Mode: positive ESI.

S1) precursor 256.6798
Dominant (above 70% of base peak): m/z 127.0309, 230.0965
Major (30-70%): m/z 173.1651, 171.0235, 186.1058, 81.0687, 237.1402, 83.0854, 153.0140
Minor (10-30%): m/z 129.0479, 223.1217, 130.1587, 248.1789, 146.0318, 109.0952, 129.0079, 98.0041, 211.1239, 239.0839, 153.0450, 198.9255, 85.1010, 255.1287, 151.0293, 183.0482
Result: Not annotated. tR 430 s.

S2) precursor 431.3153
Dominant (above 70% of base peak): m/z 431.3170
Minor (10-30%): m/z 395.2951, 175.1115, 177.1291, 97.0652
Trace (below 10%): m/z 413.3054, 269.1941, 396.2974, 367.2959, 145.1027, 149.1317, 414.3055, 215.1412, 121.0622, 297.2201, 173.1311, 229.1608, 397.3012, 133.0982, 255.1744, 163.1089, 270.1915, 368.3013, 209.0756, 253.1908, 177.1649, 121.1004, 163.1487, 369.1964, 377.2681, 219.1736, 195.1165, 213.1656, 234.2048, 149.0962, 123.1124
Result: Small ions: 173.1311 C13H17+, 149.1317 C11H17+, 121.1004 C9H13+. tR 431 s.

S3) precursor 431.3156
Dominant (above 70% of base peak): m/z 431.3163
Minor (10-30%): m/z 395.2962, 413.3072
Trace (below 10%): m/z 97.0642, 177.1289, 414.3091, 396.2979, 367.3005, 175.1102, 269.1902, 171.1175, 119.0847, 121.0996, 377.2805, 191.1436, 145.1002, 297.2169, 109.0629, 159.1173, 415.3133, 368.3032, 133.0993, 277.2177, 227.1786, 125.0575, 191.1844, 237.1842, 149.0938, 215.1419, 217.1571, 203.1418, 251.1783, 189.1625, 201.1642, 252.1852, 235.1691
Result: Small ions: 145.1002 C11H13+, 119.0847 C9H11+, 97.0642 C6H9O+. tR 433 s.

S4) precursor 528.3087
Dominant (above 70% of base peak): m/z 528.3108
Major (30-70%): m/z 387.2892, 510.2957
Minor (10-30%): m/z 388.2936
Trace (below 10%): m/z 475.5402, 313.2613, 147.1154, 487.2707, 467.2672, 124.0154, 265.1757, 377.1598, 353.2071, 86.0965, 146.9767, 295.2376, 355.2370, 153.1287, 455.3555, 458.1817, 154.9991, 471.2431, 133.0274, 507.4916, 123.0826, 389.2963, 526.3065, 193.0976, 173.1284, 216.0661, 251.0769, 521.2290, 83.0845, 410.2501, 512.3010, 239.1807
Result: Mass differences fit H2O to 510.2957, C2H8NO4P to 387.2892. Small ions: 86.0965 C5H12N+, 83.0845 C6H11+. tR 433 s.

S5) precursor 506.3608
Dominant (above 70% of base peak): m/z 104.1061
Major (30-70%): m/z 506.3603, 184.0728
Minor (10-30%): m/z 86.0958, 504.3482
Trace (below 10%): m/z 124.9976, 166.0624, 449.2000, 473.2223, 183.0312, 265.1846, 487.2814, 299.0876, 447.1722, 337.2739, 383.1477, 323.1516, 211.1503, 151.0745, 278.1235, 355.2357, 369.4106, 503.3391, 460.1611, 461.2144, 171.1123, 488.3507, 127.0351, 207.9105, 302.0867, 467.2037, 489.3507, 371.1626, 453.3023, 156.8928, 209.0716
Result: Composition C26H53NO6P+; not identified further. (p = 1.00). tR 433 s.
Fragment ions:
- 506.3603: C26H53NO6P+ precursor
- 184.0728: C5H15NO4P+
- 166.0624: C5H13NO3P+
- 151.0745: C9H11O2+
- 104.1061: C5H14NO+
- 86.0958: C5H12N+

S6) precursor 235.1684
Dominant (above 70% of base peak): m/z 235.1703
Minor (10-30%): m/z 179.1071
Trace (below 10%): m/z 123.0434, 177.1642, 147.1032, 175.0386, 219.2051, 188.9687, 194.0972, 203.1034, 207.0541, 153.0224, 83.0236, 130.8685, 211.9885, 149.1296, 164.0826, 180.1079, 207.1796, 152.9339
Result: Small ions: 123.0434 C7H7O2+. tR 433 s.

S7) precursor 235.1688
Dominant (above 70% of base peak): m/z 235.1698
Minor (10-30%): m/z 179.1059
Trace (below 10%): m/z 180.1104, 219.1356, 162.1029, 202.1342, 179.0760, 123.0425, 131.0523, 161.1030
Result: Mass differences fit C4H8 to 179.1059. Ranked ion formulas (unconfirmed): C15H23O2+ 0.27. tR 434 s.

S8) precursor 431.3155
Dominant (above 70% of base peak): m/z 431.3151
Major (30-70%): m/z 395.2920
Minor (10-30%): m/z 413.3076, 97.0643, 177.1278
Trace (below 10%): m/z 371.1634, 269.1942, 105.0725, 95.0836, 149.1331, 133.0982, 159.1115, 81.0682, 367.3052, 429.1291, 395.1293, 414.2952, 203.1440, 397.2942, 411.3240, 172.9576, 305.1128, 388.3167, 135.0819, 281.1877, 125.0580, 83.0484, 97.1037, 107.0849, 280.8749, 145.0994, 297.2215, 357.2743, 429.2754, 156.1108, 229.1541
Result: Composition C27H43O4+; not identified further. tR 434 s.

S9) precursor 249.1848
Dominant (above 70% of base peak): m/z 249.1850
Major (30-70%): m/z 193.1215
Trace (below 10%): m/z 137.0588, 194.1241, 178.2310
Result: C16H25O2+; most likely C16H24O2 as [M+H]+. No structure assigned. This scan alone may not settle the call. (p = 0.92). tR 435 s.
Fragment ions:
- 249.1850: C16H25O2+ precursor
- 193.1215: C12H17O2+
- 137.0588: C8H9O2+
Ranked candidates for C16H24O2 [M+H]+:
- 3',5'-Bis(tert-butyl)-4'-hydroxyacetophenone, CC(=O)c1cc(C(C)(C)C)c(O)c(C(C)(C)C)c1 39%
- 1-(3,5-dibutyl-4-hydroxyphenyl)ethanone, CCCCc1cc(C(C)=O)cc(CCCC)c1O 3%
- not listed 58%

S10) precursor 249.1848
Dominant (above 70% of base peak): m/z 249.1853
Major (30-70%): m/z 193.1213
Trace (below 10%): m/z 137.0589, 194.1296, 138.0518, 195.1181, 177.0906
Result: Mass differences fit C4H8 to 193.1213. Ranked ion formulas (unconfirmed): C16H25O2+ 0.80. Under C16H25O2+: assigned ions: 193.1213 C12H17O2+, 177.0906 C11H13O2+, 137.0589 C8H9O2+. tR 439 s.

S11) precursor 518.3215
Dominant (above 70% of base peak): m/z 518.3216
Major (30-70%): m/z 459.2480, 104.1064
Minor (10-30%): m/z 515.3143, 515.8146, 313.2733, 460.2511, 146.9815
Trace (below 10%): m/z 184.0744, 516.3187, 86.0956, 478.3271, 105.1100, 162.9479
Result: Tentatively the lipid LPC 16:0 (C24H50NO7P, [M+Na]+). tR 439 s.

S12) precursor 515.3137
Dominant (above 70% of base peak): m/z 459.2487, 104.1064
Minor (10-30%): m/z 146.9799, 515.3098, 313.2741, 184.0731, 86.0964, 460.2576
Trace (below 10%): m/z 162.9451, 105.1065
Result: Mass differences fit C4H8 to 459.2487. Small ions: 104.1064 C5H14NO+, 86.0964 C5H12N+. tR 441 s.

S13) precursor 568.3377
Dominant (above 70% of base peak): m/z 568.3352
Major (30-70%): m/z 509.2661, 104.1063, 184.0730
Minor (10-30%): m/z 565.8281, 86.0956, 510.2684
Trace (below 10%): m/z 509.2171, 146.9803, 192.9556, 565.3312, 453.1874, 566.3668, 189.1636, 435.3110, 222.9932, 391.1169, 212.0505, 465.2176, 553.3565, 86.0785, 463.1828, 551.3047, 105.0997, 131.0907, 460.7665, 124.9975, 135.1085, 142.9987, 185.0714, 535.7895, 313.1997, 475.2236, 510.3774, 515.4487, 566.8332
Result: Ion formula probably C30H51NO7P+. This scan alone may not settle the call. tR 443 s.

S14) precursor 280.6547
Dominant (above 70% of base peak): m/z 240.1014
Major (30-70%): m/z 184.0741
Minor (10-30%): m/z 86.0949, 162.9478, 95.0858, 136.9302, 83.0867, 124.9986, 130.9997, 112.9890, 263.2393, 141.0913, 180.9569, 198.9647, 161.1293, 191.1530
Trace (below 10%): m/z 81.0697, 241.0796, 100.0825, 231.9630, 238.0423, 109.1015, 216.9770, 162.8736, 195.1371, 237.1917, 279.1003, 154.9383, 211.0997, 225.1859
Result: Reads as inorganic or metal-containing ion. This scan alone may not settle the call. (p = 0.78). tR 443 s.

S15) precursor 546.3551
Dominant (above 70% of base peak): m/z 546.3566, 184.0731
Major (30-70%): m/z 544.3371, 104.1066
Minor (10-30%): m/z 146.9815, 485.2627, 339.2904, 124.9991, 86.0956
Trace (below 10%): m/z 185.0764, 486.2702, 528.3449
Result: Small ions: 104.1066 C5H14NO+, 86.0956 C5H12N+. tR 444 s.

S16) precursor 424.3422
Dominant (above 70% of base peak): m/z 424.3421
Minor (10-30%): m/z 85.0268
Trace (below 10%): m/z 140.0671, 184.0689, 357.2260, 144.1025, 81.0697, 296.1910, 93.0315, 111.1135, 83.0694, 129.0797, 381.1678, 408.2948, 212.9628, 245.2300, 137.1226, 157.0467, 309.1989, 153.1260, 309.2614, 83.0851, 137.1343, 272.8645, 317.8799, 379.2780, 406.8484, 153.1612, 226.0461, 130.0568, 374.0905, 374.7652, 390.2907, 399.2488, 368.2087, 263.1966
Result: Composition C25H46NO4+; not identified further. tR 444 s.

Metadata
Organism or sample type: Homo sapiens
MS platform: maXis 4G
Preparation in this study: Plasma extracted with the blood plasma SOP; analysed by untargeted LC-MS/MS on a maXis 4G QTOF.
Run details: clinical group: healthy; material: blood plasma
Data set: Nobel twin study blood plasma
Keywords: blood, serum, twins, NAFLD, Cirrhosis
